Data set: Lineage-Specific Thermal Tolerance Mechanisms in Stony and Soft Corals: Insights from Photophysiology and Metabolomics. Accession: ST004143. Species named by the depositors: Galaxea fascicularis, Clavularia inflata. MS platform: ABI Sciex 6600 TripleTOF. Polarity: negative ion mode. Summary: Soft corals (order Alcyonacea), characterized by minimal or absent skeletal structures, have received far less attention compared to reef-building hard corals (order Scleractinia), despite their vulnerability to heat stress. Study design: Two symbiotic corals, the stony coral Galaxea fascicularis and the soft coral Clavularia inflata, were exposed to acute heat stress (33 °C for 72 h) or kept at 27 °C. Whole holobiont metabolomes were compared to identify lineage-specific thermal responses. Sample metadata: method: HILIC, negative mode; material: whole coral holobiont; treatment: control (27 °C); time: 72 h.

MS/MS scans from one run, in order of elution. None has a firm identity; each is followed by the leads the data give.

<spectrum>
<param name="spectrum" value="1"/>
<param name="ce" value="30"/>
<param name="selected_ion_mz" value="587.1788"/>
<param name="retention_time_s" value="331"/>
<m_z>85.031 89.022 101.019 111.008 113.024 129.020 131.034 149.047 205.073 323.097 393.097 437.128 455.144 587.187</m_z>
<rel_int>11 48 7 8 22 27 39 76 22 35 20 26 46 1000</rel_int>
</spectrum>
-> C22H35O18-; most likely C22H36O18 as [M-H]-. No structure assigned. Class: Organooxygen compounds.
Peak assignments: 587.187 C22H35O18- precursor | 455.144 C17H27O14- | 437.128 C17H25O13- | 323.097 C12H19O10- | 205.073 C8H13O6- | 149.047 C5H9O5- | 131.034 C5H7O4- | 129.020 C5H5O4- | 113.024 C5H5O3- | 111.008 C5H3O3- | 85.031 C4H5O2-

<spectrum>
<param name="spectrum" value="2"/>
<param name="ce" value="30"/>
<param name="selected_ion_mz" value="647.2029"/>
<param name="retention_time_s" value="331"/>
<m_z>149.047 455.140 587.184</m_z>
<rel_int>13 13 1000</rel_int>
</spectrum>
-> C24H39O20-; most likely C22H36O18 as [M+CH3COO]-. No structure assigned. Class: Organooxygen compounds. This ion alone may not settle the call.
Peak assignments: 587.184 C22H35O18- loss of C2H4O2

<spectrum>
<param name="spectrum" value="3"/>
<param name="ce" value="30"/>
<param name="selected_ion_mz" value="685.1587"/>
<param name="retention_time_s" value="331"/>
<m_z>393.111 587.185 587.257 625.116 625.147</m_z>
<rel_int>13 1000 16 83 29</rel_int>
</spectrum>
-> Ion formula probably C29H33O19-. This ion alone may not settle the call. Some main peaks are unassigned, so the spectrum may be mixed.

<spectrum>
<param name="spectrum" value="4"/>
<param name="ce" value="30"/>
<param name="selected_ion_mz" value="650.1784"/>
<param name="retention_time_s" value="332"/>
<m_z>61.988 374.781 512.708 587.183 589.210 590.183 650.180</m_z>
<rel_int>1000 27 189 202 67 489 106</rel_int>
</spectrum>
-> Candidate ion formulas, none certain: C21H37N3O18P- 0.09.

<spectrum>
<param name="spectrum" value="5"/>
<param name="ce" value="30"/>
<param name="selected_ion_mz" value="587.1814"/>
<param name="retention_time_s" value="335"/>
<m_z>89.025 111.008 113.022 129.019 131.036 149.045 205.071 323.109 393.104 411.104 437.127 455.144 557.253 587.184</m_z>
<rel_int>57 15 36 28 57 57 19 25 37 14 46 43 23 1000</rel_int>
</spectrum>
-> C22H35O18-; most likely C22H36O18 as [M-H]-. No structure assigned. Class: Organooxygen compounds.
Peak assignments: 587.184 C22H35O18- precursor | 455.144 C17H27O14- | 437.127 C17H25O13- | 393.104 C15H21O12- | 205.071 C8H13O6- | 149.045 C5H9O5- | 131.036 C5H7O4- | 129.019 C5H5O4- | 111.008 C5H3O3- | 89.025 C3H5O3-

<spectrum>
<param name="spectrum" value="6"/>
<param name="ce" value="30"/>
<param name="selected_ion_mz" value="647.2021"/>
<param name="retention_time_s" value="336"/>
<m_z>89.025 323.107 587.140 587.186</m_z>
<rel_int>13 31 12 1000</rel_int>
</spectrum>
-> C24H39O20-; most likely C22H36O18 as [M+CH3COO]-. No structure assigned. Class: Organooxygen compounds. This ion alone may not settle the call.
Peak assignments: 587.186 C22H35O18- loss of C2H4O2

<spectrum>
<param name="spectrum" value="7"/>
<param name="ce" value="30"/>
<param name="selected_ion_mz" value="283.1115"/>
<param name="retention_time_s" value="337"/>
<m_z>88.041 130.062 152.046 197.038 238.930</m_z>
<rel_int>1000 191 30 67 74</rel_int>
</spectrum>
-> Candidate ion formulas, none certain: C13H19N2O3S- 0.52. Top candidate: [M-H]- of C13H20N2O3S. Under C13H19N2O3S-: main product ions: 197.038 C8H9N2O2S-, 88.041 C3H6NO2-.

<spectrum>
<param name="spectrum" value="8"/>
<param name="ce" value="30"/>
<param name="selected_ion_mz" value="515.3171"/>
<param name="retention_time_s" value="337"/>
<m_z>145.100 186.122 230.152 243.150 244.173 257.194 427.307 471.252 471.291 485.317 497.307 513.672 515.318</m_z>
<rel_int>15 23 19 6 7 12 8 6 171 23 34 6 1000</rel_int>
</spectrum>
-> Ion formula probably C23H43N6O7-.
Peak assignments: 515.318 C23H43N6O7- precursor | 497.307 C23H41N6O6- loss of H2O | 471.291 C21H39N6O6- loss of C2H4O | 427.307 C20H39N6O4- loss of C3H4O3 | 244.173 C16H22NO- | 145.100 C11H13-
